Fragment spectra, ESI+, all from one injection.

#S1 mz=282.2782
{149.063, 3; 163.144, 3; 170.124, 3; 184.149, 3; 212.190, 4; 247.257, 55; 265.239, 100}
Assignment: Ion formula C18H36NO+; adduct and structure open. This scan alone may not settle the call. It comes off at 1471 s.

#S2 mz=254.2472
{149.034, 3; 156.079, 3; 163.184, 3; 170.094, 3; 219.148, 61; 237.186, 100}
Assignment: Ion formula C16H32NO+; adduct and structure open. This scan alone may not settle the call. Much of the strong signal is not assigned to this ion. It comes off at 1508 s.

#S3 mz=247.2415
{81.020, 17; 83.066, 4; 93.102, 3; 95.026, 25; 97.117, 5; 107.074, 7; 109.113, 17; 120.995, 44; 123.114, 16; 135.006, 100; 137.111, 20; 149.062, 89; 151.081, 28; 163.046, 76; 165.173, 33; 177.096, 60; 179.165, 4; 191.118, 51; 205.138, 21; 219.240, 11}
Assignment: Ion formula C18H31+; adduct and structure open. This scan alone may not settle the call. Much of the strong signal is not assigned to this ion. It comes off at 1527 s.

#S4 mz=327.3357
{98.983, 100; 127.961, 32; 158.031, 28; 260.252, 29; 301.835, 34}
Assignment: Ion formula C20H43N2O+; adduct and structure open. This scan alone may not settle the call. It comes off at 1528 s.

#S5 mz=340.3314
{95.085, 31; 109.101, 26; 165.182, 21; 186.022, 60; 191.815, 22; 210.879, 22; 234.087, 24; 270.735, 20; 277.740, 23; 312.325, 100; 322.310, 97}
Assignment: Low-mass fragments fit 109.101 C8H13+, 95.085 C7H11+. It comes off at 1531 s.

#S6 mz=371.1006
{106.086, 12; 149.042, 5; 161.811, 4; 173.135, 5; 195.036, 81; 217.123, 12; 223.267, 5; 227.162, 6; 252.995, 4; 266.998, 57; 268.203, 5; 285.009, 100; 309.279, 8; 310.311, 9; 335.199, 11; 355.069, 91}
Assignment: Reads as siloxane background ion. (p = 0.95). It comes off at 1534 s.

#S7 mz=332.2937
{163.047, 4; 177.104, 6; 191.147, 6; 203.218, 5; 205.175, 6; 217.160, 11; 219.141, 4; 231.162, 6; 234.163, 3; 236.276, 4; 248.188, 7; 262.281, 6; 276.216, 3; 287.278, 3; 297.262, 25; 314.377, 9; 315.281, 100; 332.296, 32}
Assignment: Ion formula C22H38NO+; adduct and structure open. This scan alone may not settle the call. Much of the strong signal is not assigned to this ion. It comes off at 1540 s.

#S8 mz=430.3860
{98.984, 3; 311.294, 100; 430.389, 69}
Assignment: Best ion formula, uncertain: C25H52NO4+. This scan alone may not settle the call. (p = 0.83). It comes off at 1546 s.
Assigned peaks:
430.389 C25H52NO4+ precursor
311.294 C20H39O2+

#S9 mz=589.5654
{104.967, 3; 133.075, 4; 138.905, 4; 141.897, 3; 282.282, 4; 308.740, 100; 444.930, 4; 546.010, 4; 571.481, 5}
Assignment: Best ion formula, uncertain: C38H73N2O2+. This scan alone may not settle the call. Much of the strong signal is not assigned to this ion. It comes off at 1550 s.

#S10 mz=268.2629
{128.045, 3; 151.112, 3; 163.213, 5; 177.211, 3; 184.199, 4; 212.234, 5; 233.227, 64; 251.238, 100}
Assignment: Ion formula C17H34NO+; adduct and structure open. It comes off at 1561 s.

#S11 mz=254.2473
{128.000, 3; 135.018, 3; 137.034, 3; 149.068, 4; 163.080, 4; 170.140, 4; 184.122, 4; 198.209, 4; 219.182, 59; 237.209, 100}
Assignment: Best ion formula, uncertain: C16H32NO+. It comes off at 1575 s.

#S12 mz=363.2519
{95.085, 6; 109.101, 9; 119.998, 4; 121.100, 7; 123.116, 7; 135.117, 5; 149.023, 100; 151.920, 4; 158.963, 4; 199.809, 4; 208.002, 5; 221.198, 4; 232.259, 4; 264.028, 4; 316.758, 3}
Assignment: Best ion formula, uncertain: C22H35O4+. This scan alone may not settle the call. (p = 0.76). It comes off at 1583 s.
Assigned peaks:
149.023 C8H5O3+
135.117 C10H15+
123.116 C9H15+
121.100 C9H13+
109.101 C8H13+
95.085 C7H11+

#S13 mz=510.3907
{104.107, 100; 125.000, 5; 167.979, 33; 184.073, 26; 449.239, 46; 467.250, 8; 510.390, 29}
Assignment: A weak lead: LPC O-18:0, C26H56NO6P, [M+H]+. (p = 0.68). It comes off at 1592 s.
Assigned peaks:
510.390 C26H57NO6P+ precursor
184.073 C5H15NO4P+
125.000 C2H6O4P+
104.107 C5H14NO+

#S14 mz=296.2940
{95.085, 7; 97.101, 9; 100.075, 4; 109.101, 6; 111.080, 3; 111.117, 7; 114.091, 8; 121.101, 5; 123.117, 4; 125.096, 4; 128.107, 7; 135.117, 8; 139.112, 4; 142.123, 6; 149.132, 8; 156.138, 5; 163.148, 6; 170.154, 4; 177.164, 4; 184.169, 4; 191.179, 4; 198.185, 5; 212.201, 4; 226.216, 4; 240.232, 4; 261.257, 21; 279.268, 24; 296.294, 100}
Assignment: A weak lead: FA 19:1 amide, C19H37NO, [M+H]+. (p = 0.66). It comes off at 1604 s.
Assigned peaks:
296.294 C19H38NO+ precursor
279.268 C19H35O+ (NH3 lost)
261.257 C19H33+ (H2O + NH3 lost)
240.232 C15H30NO+ (C4H8 lost)
226.216 C14H28NO+ (C5H10 lost)
212.201 C13H26NO+ (C6H12 lost)
198.185 C12H24NO+ (C7H14 lost)
184.169 C11H22NO+
170.154 C10H20NO+
156.138 C9H18NO+
149.132 C11H17+
142.123 C8H16NO+
139.112 C9H15O+
135.117 C10H15+
128.107 C7H14NO+
125.096 C8H13O+
123.117 C9H15+
121.101 C9H13+
114.091 C6H12NO+
111.117 C8H15+
111.080 C7H11O+
109.101 C8H13+
100.075 C5H10NO+
97.101 C7H13+
95.085 C7H11+

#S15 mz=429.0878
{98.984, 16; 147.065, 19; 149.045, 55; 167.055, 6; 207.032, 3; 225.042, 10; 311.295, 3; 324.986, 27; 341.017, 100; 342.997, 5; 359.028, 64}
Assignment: Reads as siloxane background ion. (p = 0.95). It comes off at 1614 s.

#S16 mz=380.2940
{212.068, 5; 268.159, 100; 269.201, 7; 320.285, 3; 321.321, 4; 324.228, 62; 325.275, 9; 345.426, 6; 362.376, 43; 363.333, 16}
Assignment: Ion formula C26H38NO+; adduct and structure open. This scan alone may not settle the call. It comes off at 1631 s.

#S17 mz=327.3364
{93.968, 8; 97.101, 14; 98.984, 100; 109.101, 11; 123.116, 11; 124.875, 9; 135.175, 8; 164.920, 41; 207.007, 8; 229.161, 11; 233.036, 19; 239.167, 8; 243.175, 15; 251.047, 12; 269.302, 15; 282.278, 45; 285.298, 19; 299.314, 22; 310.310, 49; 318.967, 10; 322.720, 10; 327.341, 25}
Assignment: Best ion formula, uncertain: C20H43N2O+. This ion alone may not settle the call. It comes off at 1631 s.

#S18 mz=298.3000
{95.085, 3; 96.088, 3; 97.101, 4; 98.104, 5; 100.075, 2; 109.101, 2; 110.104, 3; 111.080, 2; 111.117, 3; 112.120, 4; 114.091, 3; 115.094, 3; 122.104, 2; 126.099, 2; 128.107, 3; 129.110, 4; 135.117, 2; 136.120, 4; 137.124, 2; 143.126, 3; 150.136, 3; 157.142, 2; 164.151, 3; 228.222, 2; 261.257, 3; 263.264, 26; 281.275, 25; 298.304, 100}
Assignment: Mass differences fit NH3 to 281.275, H2O + NH3 to 263.264. Low-mass fragments fit 97.101 C7H13+, 95.085 C7H11+. It comes off at 1640 s.

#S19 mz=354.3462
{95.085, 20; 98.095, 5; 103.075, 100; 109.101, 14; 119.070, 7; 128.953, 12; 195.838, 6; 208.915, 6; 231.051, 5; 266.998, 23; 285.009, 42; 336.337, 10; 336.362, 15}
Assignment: Low-mass fragments fit 119.070 C5H11O3+, 109.101 C8H13+, 103.075 C5H11O2+, 95.085 C7H11+. It comes off at 1657 s.

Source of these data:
Species: Homo sapiens
Acquired on: LTQ Orbitrap Velos
Preparation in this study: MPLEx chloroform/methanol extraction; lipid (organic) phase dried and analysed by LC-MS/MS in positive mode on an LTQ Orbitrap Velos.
Sample metadata: method: lipidomics, positive mode; treatment: MERS-CoV delta35 mutant infection; time: 12 hours; material: Calu-3 2B4 cells
Title: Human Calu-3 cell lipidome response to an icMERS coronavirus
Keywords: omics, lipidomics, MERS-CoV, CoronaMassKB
